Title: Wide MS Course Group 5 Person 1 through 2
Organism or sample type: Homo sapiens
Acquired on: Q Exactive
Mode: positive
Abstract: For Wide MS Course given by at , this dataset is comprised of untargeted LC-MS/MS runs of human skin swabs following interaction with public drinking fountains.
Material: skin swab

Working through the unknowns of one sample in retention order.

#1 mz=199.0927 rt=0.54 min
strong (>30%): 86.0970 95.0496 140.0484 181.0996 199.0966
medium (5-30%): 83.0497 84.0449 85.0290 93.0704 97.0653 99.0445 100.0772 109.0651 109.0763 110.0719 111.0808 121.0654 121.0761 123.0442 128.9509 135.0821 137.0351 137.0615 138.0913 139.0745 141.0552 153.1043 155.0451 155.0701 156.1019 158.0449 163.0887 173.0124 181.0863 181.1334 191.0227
Unassigned.

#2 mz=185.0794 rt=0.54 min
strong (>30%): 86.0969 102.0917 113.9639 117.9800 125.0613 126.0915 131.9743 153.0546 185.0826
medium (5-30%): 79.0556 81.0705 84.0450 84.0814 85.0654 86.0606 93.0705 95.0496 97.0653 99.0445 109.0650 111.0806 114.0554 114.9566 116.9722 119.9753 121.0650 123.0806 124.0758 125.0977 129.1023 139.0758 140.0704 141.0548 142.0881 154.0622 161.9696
Losses from the precursor: CH4O to 153.0546. Small ions: 141.0548 C7H9O3+, 124.0758 C7H10NO+, 123.0806 C8H11O+, 121.0650 C8H9O+, 114.0554 C5H8NO2+, 111.0806 C7H11O+, 109.0650 C7H9O+, 99.0445 C5H7O2+, 97.0653 C6H9O+, 95.0496 C6H7O+, 85.0654 C5H9O+.

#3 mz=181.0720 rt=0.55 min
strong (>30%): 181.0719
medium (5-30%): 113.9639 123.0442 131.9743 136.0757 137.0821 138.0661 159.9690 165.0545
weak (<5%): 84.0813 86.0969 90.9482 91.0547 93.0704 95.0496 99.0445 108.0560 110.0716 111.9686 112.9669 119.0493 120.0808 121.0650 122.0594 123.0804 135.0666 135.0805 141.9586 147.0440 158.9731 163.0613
Tentative composition C7H9N4O2+.

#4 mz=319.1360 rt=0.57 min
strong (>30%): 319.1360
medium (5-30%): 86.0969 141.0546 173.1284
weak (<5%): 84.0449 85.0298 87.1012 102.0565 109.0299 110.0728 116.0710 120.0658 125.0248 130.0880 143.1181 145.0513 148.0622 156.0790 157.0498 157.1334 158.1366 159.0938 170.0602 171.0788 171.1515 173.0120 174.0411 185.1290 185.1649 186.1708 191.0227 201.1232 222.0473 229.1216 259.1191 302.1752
Likely magnesium adduct ion: MgC14H24O5Na+.

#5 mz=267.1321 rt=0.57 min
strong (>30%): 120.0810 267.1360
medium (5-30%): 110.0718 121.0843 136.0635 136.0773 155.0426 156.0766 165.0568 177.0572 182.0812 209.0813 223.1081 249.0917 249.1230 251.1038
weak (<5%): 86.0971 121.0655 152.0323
No annotation.

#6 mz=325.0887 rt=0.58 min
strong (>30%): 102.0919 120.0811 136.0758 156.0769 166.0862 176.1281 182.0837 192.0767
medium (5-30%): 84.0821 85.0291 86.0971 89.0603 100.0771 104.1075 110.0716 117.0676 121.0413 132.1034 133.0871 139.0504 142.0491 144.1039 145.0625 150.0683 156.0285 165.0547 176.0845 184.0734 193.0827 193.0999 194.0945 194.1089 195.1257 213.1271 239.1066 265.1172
Small ions: 156.0769 C6H10N3O2+, 120.0811 C8H10N+, 104.1075 C5H14NO+, 102.0919 C5H12NO+, 89.0603 C4H9O2+, 86.0971 C5H12N+, 85.0291 C4H5O2+.

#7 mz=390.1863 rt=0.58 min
strong (>30%): 149.0233 [C8H5O3+]
medium (5-30%): 84.0450 [C4H6NO+] 86.0970 [C5H12N+] 102.0554 [C4H8NO2+] 120.0810 [C8H10N+] 130.0500 [C5H8NO3+] 148.0604 [C5H10NO4+] 166.0862 [C9H12NO2+] 167.0339 [C8H7O4+] 197.1286 [C10H17N2O2+ (C6H11NO6 lost)] 215.1390 [C10H19N2O3+ (C6H9NO5 lost)] 243.1335 [C11H19N2O4+ (C5H9NO4 lost)]
weak (<5%): 150.0266
[M+H]+ of C16H27N3O8; a weak lead is Leu-Glu-Glu, CC(C)CC(N)C(=O)NC(CCC(=O)O)C(=O)NC(CCC(=O)O)C(=O)O or something close to it.
Ranked candidates for C16H27N3O8 [M+H]+: Leu-Glu-Glu, CC(C)CC(N)C(=O)NC(CCC(=O)O)C(=O)NC(CCC(=O)O)C(=O)O, p=12% | none of these, p=88%

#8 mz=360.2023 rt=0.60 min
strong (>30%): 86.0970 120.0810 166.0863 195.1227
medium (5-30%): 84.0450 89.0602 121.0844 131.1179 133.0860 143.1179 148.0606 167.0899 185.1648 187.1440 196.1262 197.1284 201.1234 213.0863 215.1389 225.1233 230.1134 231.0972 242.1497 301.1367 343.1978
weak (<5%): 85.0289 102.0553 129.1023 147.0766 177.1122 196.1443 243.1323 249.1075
Small ions: 143.1179 C7H15N2O+, 133.0860 C6H13O3+, 131.1179 C6H15N2O+, 120.0810 C8H10N+, 89.0602 C4H9O2+, 86.0970 C5H12N+, 84.0450 C4H6NO+.

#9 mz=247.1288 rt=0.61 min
strong (>30%): 84.0450 [C4H6NO+ (C6H13NO4 lost)] 86.0970 [C5H12N+ (C5H7NO5 lost)] 88.0399 [C3H6NO2+ (C7H13NO3 lost)] 112.0760 [C6H10NO+ (C4H9NO4 lost)] 118.0865 [C5H12NO2+ (C5H7NO3 lost)] 132.1020 [C6H14NO2+ (C4H5NO3 lost)] 141.1040 166.0862 [C9H12NO2+ (CH7NO3 lost)] 169.0857 [C9H13O3+ (CH6N2O2 lost)] 184.0969 [C9H14NO3+ (CH5NO2 lost)] 187.1078 [C8H15N2O3+ (C2H4O2 lost)] 201.1233 [C9H17N2O3+ (CH2O2 lost)] 212.0916 [C10H14NO4+ (H2O + NH3 lost)] 247.1295 [C10H19N2O5+ (precursor)]
medium (5-30%): 84.0814 [C5H10N+ (C5H9NO5 lost)] 87.0558 [C3H7N2O+ (C7H12O4 lost)] 95.0497 [C6H7O+ (C4H12N2O4 lost)] 98.0241 [C4H4NO2+ (C6H15NO3 lost)] 104.0532 110.0239 [C5H4NO2+ (C5H15NO3 lost)] 115.0868 [C5H11N2O+ (C5H8O4 lost)] 116.0708 [C5H10NO2+ (C5H9NO3 lost)] 130.0499 [C5H8NO3+ (C5H11NO2 lost)] 138.0548 [C7H8NO2+ (C3H11NO3 lost)] 143.1178 [C7H15N2O+ (C3H4O4 lost)] 156.1018 [C8H14NO2+ (C2H5NO3 lost)] 167.0896 183.1129 [C9H15N2O2+ (CH2O2 + H2O lost)] 186.1125 [C9H16NO3+ (CH3NO2 lost)] 200.1404 204.1229 [C9H18NO4+ (HNCO lost)] 211.1080 [C10H15N2O3+ (2 H2O lost)] 213.0950 215.0890 229.1180 [C10H17N2O4+ (H2O lost)] 230.1054
C10H19N2O5+; most likely C10H18N2O5 as [M+H]+. No structure assigned. Class: Carboxylic acids and derivatives.
Ranked candidates for C10H18N2O5 [M+H]+: aspartylleucine, CC(C)CC(NC(=O)C(N)CC(=O)O)C(=O)O, p=30% | Asp-Ile, CCC(C)C(NC(=O)C(N)CC(=O)O)C(=O)O, p=23% | none of these, p=47%

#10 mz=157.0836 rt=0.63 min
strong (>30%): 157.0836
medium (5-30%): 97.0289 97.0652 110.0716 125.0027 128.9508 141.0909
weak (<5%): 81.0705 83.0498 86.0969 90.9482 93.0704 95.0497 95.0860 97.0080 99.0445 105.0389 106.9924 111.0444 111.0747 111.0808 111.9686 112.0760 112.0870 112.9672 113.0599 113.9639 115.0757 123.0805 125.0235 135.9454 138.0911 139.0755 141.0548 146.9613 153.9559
Tentative composition C6H14NaO3+. This spectrum alone may not be enough to confirm it.

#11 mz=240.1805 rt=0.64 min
strong (>30%): 89.0602 [C4H9O2+ (C6H17NO3 lost)] 195.1227 [C8H19O5+ (C2H7N lost)]
medium (5-30%): 133.0860 177.1121 [C8H17O4+ (C2H9NO lost)] 196.1259
weak (<5%): 107.0705 [C4H11O3+ (piece *OCCOCCO)] 151.0964 [C6H15O4+ (piece *OCCOCCOCCO)]
Likely 3,6,9,12-Tetraoxatetradecan-1-ol, CCOCCOCCOCCOCCO (C10H22O5, [M+NH4]+). Class: Organooxygen compounds.
Ranked candidates for C10H22O5 [M+NH4]+: 3,6,9,12-Tetraoxatetradecan-1-ol, CCOCCOCCOCCOCCO, p=73% | none of these, p=27%

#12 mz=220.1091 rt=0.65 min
strong (>30%): 86.0970 95.0608 [C5H7N2+ (C6H7NO2 lost)] 132.1019 173.1284 175.0865 [C10H11N2O+ (CH3NO lost)] 176.1182 [C10H14N3+ (CO2 lost)]
medium (5-30%): 82.0657 [C5H8N+ (C6H6N2O2 lost)] 87.0558 [C3H7N2O+ (C8H7NO lost)] 87.1002 90.0555 [C3H8NO2+ (C8H6N2 lost)] 94.0656 [C6H8N+ (C5H6N2O2 lost)] 130.0651 [C9H8N+ (C2H6N2O2 lost)] 132.0812 [C9H10N+ (C2H4N2O2 lost)] 133.1055 158.0599 [C10H8NO+ (CH6N2O lost)] 174.1321 177.1218 181.0717 184.0968 191.0591 201.1232 202.1076
weak (<5%): 133.0173
C11H14N3O2+; most likely C11H13N3O2 as [M+H]+. No structure assigned.

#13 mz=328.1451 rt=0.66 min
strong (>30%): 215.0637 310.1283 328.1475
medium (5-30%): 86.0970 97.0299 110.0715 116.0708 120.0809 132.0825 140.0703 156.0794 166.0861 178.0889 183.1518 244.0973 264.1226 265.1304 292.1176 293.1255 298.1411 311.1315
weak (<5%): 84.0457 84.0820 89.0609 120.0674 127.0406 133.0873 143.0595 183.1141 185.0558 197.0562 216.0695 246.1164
Small ions: 120.0809 C8H10N+, 116.0708 C5H10NO2+, 110.0715 C5H8N3+, 86.0970 C5H12N+.

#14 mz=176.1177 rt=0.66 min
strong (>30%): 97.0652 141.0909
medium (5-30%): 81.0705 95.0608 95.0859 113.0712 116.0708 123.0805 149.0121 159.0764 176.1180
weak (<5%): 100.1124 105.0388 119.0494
Tentative composition C10H14N3+. This scan alone may not settle the call. Much of the strong signal is not assigned to this ion.

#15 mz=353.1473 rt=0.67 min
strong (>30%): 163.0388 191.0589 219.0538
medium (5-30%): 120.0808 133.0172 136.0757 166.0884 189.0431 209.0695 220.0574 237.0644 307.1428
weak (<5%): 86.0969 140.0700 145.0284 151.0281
Losses from the precursor: CH2O2 to 307.1428. Small ions: 120.0808 C8H10N+. Formula candidates: C18H22N2NaO4+, score 0.12.
